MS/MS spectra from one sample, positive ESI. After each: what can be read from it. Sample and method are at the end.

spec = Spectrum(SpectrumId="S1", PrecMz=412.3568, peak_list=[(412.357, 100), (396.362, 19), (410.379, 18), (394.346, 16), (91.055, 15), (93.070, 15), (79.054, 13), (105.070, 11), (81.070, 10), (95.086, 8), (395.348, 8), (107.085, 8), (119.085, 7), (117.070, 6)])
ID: Losses from the precursor: H2O to 394.346. Fragments with one fitting formula: 119.085 C9H11+, 117.070 C9H9+, 105.070 C8H9+, 95.086 C7H11+, 93.070 C7H9+, 91.055 C7H7+, 81.070 C6H9+, 79.054 C6H7+. Retention 7.3 min.

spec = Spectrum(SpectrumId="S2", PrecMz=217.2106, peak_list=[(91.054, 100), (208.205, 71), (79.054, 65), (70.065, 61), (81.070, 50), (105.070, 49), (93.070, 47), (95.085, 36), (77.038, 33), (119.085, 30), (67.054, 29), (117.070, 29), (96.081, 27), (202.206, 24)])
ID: No confident match or formula. Retention 7.3 min.

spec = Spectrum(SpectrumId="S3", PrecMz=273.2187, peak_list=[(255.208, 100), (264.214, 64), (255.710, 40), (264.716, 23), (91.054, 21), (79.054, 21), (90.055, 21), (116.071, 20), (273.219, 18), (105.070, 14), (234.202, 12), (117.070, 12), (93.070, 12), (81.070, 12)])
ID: Losses from the precursor: H2O to 255.208. Fragments with one fitting formula: 116.071 C5H10NO2+, 93.070 C7H9+, 90.055 C3H8NO2+, 81.070 C6H9+, 79.054 C6H7+. Retention 7.4 min.

spec = Spectrum(SpectrumId="S4", PrecMz=394.3465, peak_list=[(394.347, 100, "C28H44N+ precursor"), (91.054, 16, "C7H7+"), (79.054, 14, "C6H7+"), (392.388, 12), (93.070, 12, "C7H9+"), (105.070, 11, "C8H9+"), (119.085, 10, "C9H11+"), (81.070, 8, "C6H9+"), (95.086, 8, "C7H11+"), (107.085, 8, "C8H11+"), (117.070, 7, "C9H9+"), (131.085, 7, "C10H11+"), (109.101, 5, "C8H13+")])
ID: Tentative composition C28H44N+. Estimated probability 0.59. Retention 7.3 min.

spec = Spectrum(SpectrumId="S5", PrecMz=214.2151, peak_list=[(196.206, 100, "C13H26N+ (H2O lost)"), (208.206, 7), (95.085, 7, "C7H11+"), (81.070, 5, "C6H9+"), (197.209, 5), (70.065, 3), (109.101, 3), (182.189, 2), (83.086, 2), (97.101, 2), (79.054, 2), (207.197, 2), (67.054, 2), (106.065, 2)])
ID: Ion C13H28NO+, likely [M+H]+ of C13H27NO; structure open. This scan alone may not settle the call. Estimated probability 0.87. Retention 7.4 min.

spec = Spectrum(SpectrumId="S6", PrecMz=226.2155, peak_list=[(208.205, 100, "C14H26N+ (H2O lost)"), (220.206, 56), (91.054, 20, "C7H7+"), (219.198, 19), (79.054, 17, "C6H7+"), (81.070, 17, "C6H9+"), (95.085, 16, "C7H11+"), (207.198, 15), (93.070, 11, "C7H9+"), (105.070, 10, "C8H9+"), (70.065, 9, "C4H8N+"), (109.101, 8, "C8H13+"), (67.054, 7, "C5H7+"), (107.085, 6, "C8H11+")])
ID: Ion formula C14H28NO+; adduct and structure open. This scan alone may not settle the call. Estimated probability 0.94. Retention 7.4 min.

spec = Spectrum(SpectrumId="S7", PrecMz=236.2003, peak_list=[(220.205, 100), (219.198, 38), (91.054, 24, "C7H7+"), (79.054, 16, "C6H7+"), (105.070, 14, "C8H9+"), (93.070, 13, "C7H9+"), (81.070, 12, "C6H9+"), (95.085, 11, "C7H11+"), (70.065, 8, "C4H8N+"), (117.070, 8, "C9H9+"), (119.085, 8, "C9H11+"), (77.038, 7, "C6H5+"), (107.085, 7, "C8H11+"), (131.085, 7)])
ID: Ion formula C15H26NO+; adduct and structure open. Estimated probability 0.99. Retention 7.4 min.

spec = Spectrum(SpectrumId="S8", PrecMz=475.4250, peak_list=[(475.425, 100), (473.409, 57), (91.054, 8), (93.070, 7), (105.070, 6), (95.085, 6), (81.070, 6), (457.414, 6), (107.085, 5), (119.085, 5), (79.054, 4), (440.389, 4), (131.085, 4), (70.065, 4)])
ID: Tentative composition C30H55N2O2+. Retention 7.4 min.

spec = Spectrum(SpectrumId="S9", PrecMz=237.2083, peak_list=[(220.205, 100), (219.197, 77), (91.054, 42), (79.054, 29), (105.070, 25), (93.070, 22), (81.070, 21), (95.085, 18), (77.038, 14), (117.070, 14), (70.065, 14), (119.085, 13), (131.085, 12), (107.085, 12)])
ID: Losses from the precursor: H2O to 219.197. Fragments with one fitting formula: 70.065 C4H8N+. Retention 7.3 min.

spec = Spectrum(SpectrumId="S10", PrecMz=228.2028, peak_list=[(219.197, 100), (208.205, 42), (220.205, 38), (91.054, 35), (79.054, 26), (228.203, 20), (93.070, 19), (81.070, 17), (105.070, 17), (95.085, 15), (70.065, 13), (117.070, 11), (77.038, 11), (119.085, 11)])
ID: Not annotated. Retention 7.3 min.

spec = Spectrum(SpectrumId="S11", PrecMz=458.3986, peak_list=[(458.398, 100, "C30H52NO2+ precursor"), (456.383, 48), (440.388, 15, "C30H50NO+ (H2O lost)"), (91.054, 10, "C7H7+"), (93.070, 8, "C7H9+"), (105.070, 7, "C8H9+"), (438.373, 7), (79.054, 6, "C6H7+"), (95.086, 6, "C7H11+"), (131.085, 5, "C10H11+"), (81.070, 5, "C6H9+"), (119.085, 5, "C9H11+"), (117.070, 4, "C9H9+"), (441.393, 4)])
ID: Ion formula C30H52NO2+; adduct and structure open. Estimated probability 0.99. Retention 7.4 min.
Candidates for C30H51NO2 [M+H]+, with the chance of each: 3'-O-Aminopropyl-25-hydroxyvitamin D3, C=C1CCC(OCCCN)CC1=CC=C1CCCC2(C)C1CCC2C(C)CCCC(C)(C)O (0.18); CC#CCC(C)C(O)C=CC1C(O)CC2CC(=CCCCCN(CCCC)CCCC)CC21 (0.03); something else (0.79)

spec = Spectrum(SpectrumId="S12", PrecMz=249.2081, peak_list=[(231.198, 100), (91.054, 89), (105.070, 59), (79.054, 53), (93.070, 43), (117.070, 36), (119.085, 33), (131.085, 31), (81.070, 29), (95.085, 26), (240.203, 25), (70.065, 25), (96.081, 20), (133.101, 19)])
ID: Losses from the precursor: H2O to 231.198. Fragments with one fitting formula: 96.081 C6H10N+, 70.065 C4H8N+. Retention 7.4 min.

spec = Spectrum(SpectrumId="S13", PrecMz=414.3724, peak_list=[(414.372, 100, "C28H48NO+ precursor"), (412.356, 55), (396.361, 23, "C28H46N+ (H2O lost)"), (91.054, 14, "C7H7+"), (394.347, 13), (93.070, 13, "C7H9+"), (105.069, 12, "C8H9+"), (79.054, 10, "C6H7+"), (81.069, 10, "C6H9+"), (238.216, 9, "C15H28NO+"), (95.085, 9, "C7H11+"), (119.086, 9, "C9H11+"), (107.085, 7, "C8H11+"), (397.367, 7)])
ID: Ion C28H48NO+, likely [M+H]+ of C28H47NO; structure open. Estimated probability 0.71. Retention 7.4 min.

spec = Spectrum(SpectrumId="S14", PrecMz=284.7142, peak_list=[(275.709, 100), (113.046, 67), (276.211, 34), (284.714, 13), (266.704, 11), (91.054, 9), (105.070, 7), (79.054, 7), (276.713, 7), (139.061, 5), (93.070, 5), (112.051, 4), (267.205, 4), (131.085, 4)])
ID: Losses from the precursor: H2O to 266.704. Fragments with one fitting formula: 79.054 C6H7+. Retention 7.4 min.

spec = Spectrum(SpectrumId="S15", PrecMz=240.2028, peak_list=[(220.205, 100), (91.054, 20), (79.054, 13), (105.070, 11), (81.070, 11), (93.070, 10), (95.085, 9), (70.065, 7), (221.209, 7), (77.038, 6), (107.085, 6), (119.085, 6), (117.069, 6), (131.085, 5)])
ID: No annotation. Retention 7.3 min.

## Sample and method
Source: Leucetta (sponge)
Run details: extract: dichloromethane-methanol (1:1); setting: Solomon Islands; material: frozen sponge tissue; method: C18 reversed phase, positive ESI, Bruker ImpactII Qq-TOF
Study: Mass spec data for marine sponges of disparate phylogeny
